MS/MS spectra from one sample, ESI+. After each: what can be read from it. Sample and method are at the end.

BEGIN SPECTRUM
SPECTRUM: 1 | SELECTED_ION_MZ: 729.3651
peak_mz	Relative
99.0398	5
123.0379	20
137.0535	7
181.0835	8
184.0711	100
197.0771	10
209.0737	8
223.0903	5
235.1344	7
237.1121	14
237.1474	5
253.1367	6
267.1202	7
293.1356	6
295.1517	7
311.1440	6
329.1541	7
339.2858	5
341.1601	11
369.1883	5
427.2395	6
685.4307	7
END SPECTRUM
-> Not annotated. Retention 12.1 min.

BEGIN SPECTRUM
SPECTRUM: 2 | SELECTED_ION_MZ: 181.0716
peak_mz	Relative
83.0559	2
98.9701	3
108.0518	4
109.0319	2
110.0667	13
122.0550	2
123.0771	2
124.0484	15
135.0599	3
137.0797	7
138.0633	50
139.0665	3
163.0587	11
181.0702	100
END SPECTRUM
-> Best ion formula, uncertain: C7H9N4O2+. A better scan would help confirm this. Retention 1.2 min.

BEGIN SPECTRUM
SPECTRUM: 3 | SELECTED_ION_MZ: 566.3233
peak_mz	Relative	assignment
86.0914	8
91.0515	6
95.0807	6
99.0404	7	C3H8NaO2+
123.0376	11
124.9976	9
137.0536	5
146.9774	15
181.0857	10	C10H13O3+
184.0718	100
203.1800	5	C15H23+
249.1100	5
307.1480	6
383.2554	8
507.2475	14	C25H41NaO7P+ (C3H9N lost)
508.2499	9
END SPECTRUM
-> Best ion formula, uncertain: C28H50NNaO7P+. Another ion of the same compound would help confirm this. Estimated probability 0.61. Retention 7.4 min.

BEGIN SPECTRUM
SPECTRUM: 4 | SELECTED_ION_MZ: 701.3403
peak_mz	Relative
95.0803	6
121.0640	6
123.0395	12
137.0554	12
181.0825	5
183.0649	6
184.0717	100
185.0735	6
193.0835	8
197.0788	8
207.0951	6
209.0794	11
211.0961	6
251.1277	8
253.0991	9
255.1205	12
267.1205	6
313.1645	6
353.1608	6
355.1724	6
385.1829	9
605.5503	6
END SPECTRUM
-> Tentative formulas, best first: C41H47F2N2O6+ 0.84. Top candidate: [M+H]+ of C41H46F2N2O6. Under C41H47F2N2O6+: peaks explained: 313.1645 C16H25O6+, 209.0794 C11H13O4+, 197.0788 C10H13O4+, 193.0835 C12H11F2+, 137.0554 C3H9N2O4+, 121.0640 C8H9O+. Retention 10.5 min.

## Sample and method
Species: Homo sapiens
Mass spectrometer: maXis
Study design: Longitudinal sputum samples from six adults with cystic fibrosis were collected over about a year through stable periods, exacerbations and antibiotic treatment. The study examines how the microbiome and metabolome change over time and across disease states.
Sample: method: Bruker maXis Impact II, C18 reversed-phase LC-MS/MS; extract: ethyl acetate and methanol; material: sputum; clinical group: cystic fibrosis
Project: Longitudinal CF Sputum Samples
